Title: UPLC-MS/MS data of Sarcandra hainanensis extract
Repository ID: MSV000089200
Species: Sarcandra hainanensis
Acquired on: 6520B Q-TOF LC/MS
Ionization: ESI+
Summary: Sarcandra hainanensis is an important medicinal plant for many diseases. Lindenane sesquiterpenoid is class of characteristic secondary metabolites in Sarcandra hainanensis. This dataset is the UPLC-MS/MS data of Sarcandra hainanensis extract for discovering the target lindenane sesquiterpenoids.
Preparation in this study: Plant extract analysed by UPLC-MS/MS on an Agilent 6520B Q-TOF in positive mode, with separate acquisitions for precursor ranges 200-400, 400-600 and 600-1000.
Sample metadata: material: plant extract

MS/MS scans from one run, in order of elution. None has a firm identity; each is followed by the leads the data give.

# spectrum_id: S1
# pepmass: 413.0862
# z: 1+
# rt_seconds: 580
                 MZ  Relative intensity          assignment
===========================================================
            297.071                0.11
            321.034                0.07
            325.068                0.08         C18H13O6+
            349.035                0.09
            353.064                0.35         C19H13O7+
            354.064                0.09
            357.096                0.07         C19H17O7+
            370.069                0.10        C19H14O8+•
            398.062                0.06        C20H14O9+•
            413.084                1.00 C21H17O9+ precursor
END
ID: Ion formula probably C21H17O9+.

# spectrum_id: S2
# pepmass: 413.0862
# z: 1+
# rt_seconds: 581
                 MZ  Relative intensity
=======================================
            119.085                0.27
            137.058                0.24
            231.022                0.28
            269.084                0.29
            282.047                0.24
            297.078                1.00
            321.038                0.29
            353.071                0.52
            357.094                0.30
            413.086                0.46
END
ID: By mass alone: 119.085 C9H11+. Formula candidates: C19H17ClF3N2O3+ 0.39.

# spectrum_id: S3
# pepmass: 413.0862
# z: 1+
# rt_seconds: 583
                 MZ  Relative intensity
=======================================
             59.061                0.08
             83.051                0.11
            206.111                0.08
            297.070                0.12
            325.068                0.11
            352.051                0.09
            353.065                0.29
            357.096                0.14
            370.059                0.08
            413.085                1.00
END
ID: Neutral losses: C2H4O2 to 353.065. By mass alone: 59.061 C2H7N2+. Formula candidates: C19H17ClF3N2O3+ 0.38.

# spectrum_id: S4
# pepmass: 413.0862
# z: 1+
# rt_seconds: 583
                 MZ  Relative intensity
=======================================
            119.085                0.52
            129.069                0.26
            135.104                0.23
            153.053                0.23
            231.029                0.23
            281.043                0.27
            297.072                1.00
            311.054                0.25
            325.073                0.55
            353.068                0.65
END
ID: Neutral losses: C5H8O4 to 281.043. By mass alone: 119.085 C9H11+.

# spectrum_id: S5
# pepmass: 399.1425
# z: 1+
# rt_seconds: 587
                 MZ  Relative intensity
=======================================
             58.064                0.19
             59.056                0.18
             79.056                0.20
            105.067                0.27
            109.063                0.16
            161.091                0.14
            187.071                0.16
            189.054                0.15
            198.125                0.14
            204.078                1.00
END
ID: By mass alone: 58.064 C3H8N+.

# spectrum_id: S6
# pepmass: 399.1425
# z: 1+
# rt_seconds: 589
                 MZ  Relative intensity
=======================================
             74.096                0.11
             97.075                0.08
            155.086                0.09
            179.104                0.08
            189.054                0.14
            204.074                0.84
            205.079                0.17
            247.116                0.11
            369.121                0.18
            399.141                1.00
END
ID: By mass alone: 97.075 C5H9N2+, 74.096 C4H12N+. Formula candidates: C15H23N6O5S+ 0.23.

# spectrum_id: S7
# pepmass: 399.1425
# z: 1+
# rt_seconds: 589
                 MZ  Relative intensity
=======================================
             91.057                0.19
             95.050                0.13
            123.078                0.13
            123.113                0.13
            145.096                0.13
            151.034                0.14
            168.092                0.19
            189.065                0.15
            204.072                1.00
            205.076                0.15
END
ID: By mass alone: 95.050 C6H7O+.

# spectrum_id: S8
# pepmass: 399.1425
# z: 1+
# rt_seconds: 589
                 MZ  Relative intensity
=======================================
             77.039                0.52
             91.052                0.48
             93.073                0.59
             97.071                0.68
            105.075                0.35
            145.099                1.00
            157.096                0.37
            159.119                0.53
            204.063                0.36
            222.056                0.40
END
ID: By mass alone: 77.039 C6H5+.

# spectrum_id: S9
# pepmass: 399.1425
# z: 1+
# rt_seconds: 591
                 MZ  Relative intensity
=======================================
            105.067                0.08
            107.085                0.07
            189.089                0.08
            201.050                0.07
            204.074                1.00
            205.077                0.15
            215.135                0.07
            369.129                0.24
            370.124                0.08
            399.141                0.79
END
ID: By mass alone: 107.085 C8H11+.

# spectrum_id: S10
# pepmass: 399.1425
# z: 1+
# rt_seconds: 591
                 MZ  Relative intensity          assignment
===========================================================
             69.038                0.24
             91.054                0.23             C7H7+
             95.045                0.20
            131.079                0.25
            137.053                0.19
            146.035                0.19          C7H4N3O+
            161.057                0.20           C6H5N6+
            189.052                0.28
            201.055                0.22
            204.074                1.00
END
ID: Ion formula probably C15H23N6O5S+. This spectrum alone may not be enough to confirm it.
Chance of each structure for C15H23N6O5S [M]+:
  S-adenosyl-L-methionine, C[S+](CCC(N)C(=O)O)CC1OC(n2cnc3c(N)ncnc32)C(O)C1O: 21%
  none of these: 79%

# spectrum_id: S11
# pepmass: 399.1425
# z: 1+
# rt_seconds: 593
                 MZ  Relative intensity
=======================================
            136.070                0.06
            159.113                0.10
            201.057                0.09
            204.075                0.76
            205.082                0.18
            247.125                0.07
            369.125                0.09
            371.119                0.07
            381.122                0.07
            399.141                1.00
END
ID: Unassigned.

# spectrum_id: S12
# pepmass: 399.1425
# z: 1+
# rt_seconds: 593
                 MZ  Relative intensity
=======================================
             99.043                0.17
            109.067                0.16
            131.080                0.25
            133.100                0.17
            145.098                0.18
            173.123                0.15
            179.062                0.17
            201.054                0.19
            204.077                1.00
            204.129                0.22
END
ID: By mass alone: 133.100 C10H13+, 131.080 C5H11N2O2+. Formula candidates: C15H23N6O5S+ 0.39.

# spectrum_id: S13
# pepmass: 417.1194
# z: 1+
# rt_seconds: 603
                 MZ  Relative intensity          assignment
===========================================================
            133.029                0.16           C8H5O2+
            135.043                0.15           C8H7O2+
            147.043                0.15           C9H7O2+
            150.070                0.18
            151.039                1.00           C8H7O3+
            153.055                0.14           C8H9O3+
            163.037                0.19           C9H7O3+
            178.060                0.72        C10H10O3+•
            193.047                0.14          C10H9O4+
            221.041                0.17
END
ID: Ion formula probably C21H22ClN2O5+. This scan alone may not settle the call.

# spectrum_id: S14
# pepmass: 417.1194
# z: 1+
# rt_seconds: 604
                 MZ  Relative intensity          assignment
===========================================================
             77.037                0.15
             91.054                0.20             C7H7+
            118.039                0.15
            123.044                0.24           C7H7O2+
            133.027                0.21           C8H5O2+
            135.043                0.15           C8H7O2+
            147.041                0.22         C4H7N2O4+
            150.029                0.18
            151.038                1.00           C8H7O3+
            178.059                0.26
END
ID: Ion formula probably C21H22ClN2O5+. This scan alone may not settle the call.

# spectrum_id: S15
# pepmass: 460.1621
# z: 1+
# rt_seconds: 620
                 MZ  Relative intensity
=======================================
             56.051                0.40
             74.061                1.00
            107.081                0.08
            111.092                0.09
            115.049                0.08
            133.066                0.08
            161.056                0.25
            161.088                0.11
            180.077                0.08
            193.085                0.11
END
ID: By mass alone: 115.049 C4H7N2O2+, 111.092 C6H11N2+, 74.061 C3H8NO+.
